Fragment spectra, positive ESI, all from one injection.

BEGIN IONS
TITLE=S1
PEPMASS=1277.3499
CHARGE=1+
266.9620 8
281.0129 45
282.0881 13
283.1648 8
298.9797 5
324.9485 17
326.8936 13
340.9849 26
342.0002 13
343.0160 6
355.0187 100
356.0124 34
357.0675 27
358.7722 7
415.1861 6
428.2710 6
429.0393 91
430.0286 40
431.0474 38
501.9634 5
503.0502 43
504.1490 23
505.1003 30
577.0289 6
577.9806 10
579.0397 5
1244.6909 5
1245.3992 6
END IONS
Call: Reads as siloxane background ion. A better scan would help confirm this. (p = 0.93). tR 26.0 min.

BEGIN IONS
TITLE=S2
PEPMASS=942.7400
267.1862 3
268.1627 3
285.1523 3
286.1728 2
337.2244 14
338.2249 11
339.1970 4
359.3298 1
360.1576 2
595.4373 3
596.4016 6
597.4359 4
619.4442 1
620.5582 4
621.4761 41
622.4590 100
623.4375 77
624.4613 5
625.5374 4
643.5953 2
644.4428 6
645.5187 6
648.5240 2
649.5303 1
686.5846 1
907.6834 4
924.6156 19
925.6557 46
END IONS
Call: Tentative composition C61H98NO6+. The selected precursor is its M+2 isotope peak. (p = 0.64). tR 25.6 min.

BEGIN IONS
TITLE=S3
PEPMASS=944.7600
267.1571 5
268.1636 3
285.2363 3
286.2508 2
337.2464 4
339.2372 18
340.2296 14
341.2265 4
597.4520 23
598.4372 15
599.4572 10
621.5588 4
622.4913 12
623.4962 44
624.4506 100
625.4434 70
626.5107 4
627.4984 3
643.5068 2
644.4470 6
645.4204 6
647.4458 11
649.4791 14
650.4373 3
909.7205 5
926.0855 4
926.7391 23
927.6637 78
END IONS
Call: Tentative composition C61H100NO6+. tR 26.1 min.

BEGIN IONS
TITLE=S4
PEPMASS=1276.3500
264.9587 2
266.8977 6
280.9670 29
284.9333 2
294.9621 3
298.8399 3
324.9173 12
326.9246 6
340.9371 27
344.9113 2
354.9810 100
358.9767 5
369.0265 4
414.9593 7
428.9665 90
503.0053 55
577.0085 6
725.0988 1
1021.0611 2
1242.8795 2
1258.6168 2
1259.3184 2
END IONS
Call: Reads as siloxane background ion. A better scan would help confirm this. (p = 0.93). tR 26.0 min.

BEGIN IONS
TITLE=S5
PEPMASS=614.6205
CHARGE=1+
264.2681 100 C18H34N+
368.3882 2
614.6225 17 precursor
END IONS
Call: Probably Cer 42:1;O2, C42H83NO3, as [M+H-2H2O]+. (p = 0.88). tR 25.3 min.

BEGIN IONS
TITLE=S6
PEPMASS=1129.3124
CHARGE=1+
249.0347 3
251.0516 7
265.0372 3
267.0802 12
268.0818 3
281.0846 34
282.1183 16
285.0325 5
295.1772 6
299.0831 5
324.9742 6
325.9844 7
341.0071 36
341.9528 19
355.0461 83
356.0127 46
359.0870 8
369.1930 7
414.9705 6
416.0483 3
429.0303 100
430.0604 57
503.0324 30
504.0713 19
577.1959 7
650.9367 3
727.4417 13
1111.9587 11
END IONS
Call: Reads as siloxane background ion. A better scan would help confirm this. (p = 0.93). tR 25.5 min.

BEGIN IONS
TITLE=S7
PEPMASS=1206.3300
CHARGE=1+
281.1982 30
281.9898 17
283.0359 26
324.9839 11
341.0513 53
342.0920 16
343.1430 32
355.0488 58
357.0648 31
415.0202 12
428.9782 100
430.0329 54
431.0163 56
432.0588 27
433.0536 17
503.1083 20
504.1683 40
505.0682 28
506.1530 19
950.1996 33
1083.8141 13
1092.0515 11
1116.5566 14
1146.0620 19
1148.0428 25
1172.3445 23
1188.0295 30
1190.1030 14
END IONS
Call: Reads as siloxane background ion. A better scan would help confirm this. (p = 0.93). tR 25.9 min.

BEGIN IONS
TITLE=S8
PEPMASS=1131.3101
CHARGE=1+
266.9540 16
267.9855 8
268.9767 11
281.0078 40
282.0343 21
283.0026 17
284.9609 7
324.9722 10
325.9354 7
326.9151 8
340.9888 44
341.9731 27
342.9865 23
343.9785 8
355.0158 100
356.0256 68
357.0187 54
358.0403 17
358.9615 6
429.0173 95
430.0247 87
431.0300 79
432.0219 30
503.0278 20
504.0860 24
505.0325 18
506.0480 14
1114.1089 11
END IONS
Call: Reads as siloxane background ion. A better scan would help confirm this. (p = 0.93). tR 25.4 min.

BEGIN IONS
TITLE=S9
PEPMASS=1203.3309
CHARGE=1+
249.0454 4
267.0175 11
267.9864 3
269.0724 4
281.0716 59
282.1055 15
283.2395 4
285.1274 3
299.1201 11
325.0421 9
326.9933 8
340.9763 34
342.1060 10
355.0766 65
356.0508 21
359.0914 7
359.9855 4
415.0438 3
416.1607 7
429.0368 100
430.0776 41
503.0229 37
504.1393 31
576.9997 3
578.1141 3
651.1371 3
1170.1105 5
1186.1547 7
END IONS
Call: Reads as siloxane background ion. A better scan would help confirm this. (p = 0.93). tR 25.7 min.

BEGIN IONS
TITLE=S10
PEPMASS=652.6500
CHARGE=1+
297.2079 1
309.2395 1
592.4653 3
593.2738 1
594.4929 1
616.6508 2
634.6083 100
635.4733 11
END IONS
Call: Reads as inorganic or metal-containing ion. A better scan would help confirm this. (p = 0.78). tR 25.3 min.

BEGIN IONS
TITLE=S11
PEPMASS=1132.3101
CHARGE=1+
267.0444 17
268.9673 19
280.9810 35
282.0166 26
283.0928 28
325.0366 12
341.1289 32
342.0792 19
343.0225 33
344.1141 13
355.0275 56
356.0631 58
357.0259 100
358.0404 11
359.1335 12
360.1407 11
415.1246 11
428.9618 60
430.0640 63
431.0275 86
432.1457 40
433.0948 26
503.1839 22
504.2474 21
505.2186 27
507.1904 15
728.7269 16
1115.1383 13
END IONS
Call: Reads as siloxane background ion. A better scan would help confirm this. (p = 0.93). tR 25.5 min.

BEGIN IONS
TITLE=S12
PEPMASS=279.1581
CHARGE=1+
149.0230 100 C8H5O3+ (loss of C8H18O)
177.9848 1
END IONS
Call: C16H23O4+; most likely C16H22O4 as [M+H]+. No structure assigned. Class: Benzene and substituted derivatives. A better scan would help confirm this. (p = 0.84). tR 25.5 min.
Candidates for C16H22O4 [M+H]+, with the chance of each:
  29% Dibutyl phthalate, CCCCOC(=O)c1ccccc1C(=O)OCCCC
  6% Octyl hydrogen phthalate, CCCCCCCCOC(=O)c1ccccc1C(=O)O
  4% Diisobutyl phthalate, CC(C)COC(=O)c1ccccc1C(=O)OCC(C)C
  61% not listed

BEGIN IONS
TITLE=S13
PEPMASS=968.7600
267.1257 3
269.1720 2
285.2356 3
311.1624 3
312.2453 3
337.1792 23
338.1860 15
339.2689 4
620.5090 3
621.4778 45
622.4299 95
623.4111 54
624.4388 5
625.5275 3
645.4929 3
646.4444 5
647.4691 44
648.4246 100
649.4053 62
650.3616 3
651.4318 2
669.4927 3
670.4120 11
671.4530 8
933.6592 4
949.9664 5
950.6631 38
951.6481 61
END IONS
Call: Tentative composition C63H100NO6+. The selected precursor is its M+2 isotope peak. tR 25.8 min.

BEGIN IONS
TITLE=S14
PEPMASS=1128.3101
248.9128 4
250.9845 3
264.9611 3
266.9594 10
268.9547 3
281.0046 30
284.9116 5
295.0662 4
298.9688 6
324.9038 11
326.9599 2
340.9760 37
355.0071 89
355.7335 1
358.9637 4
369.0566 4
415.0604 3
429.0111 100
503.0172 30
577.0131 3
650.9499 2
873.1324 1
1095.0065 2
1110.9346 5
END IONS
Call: Reads as siloxane background ion. A better scan would help confirm this. (p = 0.93). tR 25.5 min.

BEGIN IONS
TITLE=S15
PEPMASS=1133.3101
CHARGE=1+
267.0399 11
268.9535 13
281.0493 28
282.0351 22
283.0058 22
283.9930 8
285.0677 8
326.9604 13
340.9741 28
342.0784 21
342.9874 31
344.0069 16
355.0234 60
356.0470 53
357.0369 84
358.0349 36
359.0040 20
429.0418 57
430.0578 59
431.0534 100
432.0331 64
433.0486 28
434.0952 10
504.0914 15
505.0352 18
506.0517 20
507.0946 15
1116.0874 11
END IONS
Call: Reads as siloxane background ion. A better scan would help confirm this. (p = 0.93). tR 25.4 min.

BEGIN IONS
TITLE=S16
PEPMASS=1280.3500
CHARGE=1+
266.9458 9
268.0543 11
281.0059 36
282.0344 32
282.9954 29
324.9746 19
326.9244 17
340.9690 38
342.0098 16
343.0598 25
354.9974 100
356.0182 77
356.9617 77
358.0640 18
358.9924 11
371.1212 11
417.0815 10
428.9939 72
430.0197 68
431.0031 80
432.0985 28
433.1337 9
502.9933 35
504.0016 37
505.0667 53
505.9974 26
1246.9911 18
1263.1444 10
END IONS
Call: Reads as siloxane background ion. A better scan would help confirm this. (p = 0.93). tR 26.0 min.

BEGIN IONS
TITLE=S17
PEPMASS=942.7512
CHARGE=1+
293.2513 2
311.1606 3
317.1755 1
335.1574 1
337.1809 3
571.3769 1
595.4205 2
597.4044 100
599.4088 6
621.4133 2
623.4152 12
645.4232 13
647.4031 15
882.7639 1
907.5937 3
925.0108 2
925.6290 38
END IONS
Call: Tentative composition C61H100NO6+. A better scan would help confirm this. tR 25.9 min.

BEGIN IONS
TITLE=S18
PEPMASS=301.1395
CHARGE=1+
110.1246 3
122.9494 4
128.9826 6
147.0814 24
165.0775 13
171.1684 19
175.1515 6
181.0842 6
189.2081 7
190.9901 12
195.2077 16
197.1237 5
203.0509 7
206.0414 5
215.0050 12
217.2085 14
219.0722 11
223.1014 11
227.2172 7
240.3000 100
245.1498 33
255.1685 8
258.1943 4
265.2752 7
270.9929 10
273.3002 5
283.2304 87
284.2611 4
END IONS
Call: Tentative composition C16H22NaO4+. A better scan would help confirm this. tR 25.6 min.

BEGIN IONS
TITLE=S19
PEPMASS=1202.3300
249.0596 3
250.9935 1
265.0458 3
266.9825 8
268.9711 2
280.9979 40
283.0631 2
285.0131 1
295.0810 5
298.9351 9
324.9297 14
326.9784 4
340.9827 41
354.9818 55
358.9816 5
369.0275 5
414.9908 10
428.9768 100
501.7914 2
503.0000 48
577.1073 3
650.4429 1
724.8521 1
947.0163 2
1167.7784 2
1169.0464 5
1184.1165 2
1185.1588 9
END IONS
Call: Reads as siloxane background ion. A better scan would help confirm this. (p = 0.93). tR 25.7 min.

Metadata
Organism: Homo sapiens
Instrument: LTQ Velos ETD
Study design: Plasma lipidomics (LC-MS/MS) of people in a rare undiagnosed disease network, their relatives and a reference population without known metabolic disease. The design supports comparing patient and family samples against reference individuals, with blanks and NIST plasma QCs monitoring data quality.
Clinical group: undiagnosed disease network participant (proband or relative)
Material: blood plasma
Method: LC-MS/MS lipidomics positive mode
Data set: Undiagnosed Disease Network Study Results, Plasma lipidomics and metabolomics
